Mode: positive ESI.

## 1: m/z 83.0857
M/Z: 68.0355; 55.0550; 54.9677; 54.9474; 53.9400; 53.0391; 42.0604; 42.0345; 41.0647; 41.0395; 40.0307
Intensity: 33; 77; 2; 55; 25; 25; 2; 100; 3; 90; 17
Ion formula C6H11+; adduct and structure open.

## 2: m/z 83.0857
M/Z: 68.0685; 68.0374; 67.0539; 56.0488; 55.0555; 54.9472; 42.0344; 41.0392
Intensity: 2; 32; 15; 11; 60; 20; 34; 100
Ion formula C6H11+; adduct and structure open.

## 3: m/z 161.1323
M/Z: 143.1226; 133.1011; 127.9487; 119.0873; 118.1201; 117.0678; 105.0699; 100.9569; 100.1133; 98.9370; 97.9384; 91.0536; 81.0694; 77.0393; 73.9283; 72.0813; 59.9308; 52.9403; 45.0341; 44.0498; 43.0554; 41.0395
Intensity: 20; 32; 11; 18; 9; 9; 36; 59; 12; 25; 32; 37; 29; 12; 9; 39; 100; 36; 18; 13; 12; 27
Ion formula probably C12H17+. Much of the strong signal is not assigned to this ion.

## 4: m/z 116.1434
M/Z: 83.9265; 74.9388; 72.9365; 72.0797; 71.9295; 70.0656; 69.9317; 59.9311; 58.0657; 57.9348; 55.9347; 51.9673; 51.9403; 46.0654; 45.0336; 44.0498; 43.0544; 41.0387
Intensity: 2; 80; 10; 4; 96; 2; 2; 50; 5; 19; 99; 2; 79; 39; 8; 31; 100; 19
Ion C7H18N+, likely [M+H]+ of C7H17N; structure open. Much of the strong signal is not assigned to this ion.

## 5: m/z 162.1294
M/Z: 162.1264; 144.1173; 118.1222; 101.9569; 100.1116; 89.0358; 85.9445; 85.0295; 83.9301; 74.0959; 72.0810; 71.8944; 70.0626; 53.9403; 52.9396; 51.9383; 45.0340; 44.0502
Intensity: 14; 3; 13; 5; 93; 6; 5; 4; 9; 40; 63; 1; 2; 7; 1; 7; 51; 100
Low-mass fragments fit 100.1116 C6H14N+, 74.0959 C4H12N+, 72.0810 C4H10N+, 44.0502 C2H6N+. No formula scored well. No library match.

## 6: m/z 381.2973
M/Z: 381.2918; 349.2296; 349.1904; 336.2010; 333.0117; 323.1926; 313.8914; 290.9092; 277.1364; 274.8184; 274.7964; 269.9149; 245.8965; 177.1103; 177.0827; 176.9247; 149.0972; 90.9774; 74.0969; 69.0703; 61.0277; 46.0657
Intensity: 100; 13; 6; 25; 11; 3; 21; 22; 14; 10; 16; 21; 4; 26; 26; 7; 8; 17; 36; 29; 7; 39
Low-mass fragments fit 74.0969 C4H12N+, 69.0703 C5H9+, 61.0277 C2H5O2+, 46.0657 C2H8N+. No formula scored well. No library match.

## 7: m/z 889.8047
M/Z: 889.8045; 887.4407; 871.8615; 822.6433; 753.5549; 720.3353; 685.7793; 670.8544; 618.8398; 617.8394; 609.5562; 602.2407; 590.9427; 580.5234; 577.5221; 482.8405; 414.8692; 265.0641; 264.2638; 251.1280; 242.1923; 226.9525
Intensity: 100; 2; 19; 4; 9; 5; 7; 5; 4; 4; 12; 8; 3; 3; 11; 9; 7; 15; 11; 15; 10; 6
Ion formula probably C56H106NO6+. The selected precursor is its M+1 isotope peak.

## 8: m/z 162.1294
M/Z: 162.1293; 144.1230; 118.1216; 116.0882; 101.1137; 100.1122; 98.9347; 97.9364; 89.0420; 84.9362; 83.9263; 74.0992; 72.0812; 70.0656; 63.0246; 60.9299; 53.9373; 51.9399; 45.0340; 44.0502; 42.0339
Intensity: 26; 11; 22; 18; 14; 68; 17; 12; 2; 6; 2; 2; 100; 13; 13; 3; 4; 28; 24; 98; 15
Neutral losses: C2H6O to 116.0882. Low-mass fragments fit 100.1122 C6H14N+, 70.0656 C4H8N+, 44.0502 C2H6N+, 42.0339 C2H4N+. No formula scored well. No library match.

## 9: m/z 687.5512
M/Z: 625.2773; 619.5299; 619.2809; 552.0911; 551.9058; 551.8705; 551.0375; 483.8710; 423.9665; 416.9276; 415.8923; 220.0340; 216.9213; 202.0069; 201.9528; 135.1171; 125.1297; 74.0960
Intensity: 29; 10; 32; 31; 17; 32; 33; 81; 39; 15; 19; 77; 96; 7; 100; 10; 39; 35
Low-mass fragments fit 135.1171 C10H15+, 74.0960 C4H12N+. No formula scored well. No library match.

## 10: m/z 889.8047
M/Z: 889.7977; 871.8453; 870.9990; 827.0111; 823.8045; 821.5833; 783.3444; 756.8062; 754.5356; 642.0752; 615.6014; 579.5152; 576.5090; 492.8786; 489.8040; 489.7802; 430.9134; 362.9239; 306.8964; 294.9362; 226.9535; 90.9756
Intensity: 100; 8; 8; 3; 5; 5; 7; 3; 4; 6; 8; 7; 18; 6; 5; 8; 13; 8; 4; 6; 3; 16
Ion formula probably C56H106NO6+. The selected precursor is its M+1 isotope peak.

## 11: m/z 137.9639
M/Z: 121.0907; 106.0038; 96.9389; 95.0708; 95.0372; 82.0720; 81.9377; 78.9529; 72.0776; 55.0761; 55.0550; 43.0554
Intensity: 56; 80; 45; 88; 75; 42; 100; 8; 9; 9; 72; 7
No formula scored well. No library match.

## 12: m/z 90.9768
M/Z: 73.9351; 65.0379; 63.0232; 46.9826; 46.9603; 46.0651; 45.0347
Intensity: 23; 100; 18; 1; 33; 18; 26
No formula scored well. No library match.

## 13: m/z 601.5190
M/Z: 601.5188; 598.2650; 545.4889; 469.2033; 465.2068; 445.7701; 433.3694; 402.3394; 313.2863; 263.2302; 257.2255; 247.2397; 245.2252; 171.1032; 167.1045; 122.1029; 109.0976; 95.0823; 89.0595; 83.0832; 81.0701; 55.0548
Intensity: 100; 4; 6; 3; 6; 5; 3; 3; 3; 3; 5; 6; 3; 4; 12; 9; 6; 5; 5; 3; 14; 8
Ion formula probably C39H69O4+.

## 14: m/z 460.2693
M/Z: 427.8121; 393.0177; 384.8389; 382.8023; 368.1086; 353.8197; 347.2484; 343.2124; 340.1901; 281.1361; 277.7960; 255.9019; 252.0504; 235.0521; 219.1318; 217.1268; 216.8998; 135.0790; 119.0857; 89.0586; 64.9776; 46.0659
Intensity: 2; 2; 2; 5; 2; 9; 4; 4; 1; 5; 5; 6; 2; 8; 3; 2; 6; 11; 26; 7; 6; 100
Low-mass fragments fit 119.0857 C9H11+, 89.0586 C4H9O2+, 46.0659 C2H8N+. Formula candidates: C26H38NO6+, score 0.38. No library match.

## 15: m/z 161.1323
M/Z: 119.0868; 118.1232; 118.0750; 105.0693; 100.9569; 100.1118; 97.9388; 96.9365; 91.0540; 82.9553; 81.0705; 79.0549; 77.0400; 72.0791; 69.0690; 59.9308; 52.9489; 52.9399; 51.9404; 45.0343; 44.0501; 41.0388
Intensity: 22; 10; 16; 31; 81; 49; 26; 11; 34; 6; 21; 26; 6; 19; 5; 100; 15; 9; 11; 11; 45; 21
Ion formula probably C12H17+. Much of the strong signal is not assigned to this ion.

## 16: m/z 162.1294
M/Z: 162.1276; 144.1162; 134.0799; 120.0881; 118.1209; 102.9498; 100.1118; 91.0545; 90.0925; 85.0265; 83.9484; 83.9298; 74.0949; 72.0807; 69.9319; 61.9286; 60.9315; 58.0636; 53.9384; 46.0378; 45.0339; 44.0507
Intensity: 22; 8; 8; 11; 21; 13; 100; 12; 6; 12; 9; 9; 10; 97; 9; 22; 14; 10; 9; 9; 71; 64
Low-mass fragments fit 100.1118 C6H14N+, 91.0545 C7H7+, 72.0807 C4H10N+. No formula scored well. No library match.

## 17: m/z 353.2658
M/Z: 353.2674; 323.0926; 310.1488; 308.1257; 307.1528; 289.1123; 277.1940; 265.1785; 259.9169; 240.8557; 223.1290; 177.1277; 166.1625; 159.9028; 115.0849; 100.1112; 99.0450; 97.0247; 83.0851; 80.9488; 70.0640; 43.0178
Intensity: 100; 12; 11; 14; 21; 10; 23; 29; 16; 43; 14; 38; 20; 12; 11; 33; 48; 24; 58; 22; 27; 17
Low-mass fragments fit 100.1112 C6H14N+, 99.0450 C5H7O2+, 83.0851 C6H11+, 70.0640 C4H8N+, 43.0178 C2H3O+. No formula scored well. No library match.

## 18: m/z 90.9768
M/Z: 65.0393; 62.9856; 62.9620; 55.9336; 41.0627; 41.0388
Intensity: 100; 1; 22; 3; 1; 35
No formula scored well. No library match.

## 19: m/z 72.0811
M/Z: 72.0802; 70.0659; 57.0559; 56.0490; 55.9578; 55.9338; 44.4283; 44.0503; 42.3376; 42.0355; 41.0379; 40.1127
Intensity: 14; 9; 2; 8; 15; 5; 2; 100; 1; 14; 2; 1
Ion formula probably C4H10N+.
Peak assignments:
  72.0802 C4H10N+ precursor
  56.0490 C3H6N+ (loss of CH4)
  44.0503 C2H6N+ (loss of C2H4)

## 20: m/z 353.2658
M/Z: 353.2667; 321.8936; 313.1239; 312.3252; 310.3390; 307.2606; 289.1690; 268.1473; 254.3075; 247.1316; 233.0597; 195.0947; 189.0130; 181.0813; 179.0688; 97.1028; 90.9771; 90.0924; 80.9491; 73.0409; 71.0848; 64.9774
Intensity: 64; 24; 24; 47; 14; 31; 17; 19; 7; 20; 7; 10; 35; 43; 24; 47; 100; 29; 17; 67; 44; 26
Neutral losses: CH2O2 to 307.2606. Low-mass fragments fit 90.0924 C4H12NO+, 71.0848 C5H11+. No formula scored well. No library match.

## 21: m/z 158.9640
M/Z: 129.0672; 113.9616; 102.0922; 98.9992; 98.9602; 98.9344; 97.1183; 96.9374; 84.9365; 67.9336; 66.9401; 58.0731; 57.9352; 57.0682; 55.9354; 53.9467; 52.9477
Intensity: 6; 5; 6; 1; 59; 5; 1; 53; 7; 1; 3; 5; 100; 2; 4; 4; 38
Reads as inorganic or metal-containing ion.

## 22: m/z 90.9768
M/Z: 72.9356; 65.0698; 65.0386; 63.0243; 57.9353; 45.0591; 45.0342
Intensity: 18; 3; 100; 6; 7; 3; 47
No formula scored well. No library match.

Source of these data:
Species: Homo sapiens
MS platform: 6545 Q-TOF LC/MS
Project: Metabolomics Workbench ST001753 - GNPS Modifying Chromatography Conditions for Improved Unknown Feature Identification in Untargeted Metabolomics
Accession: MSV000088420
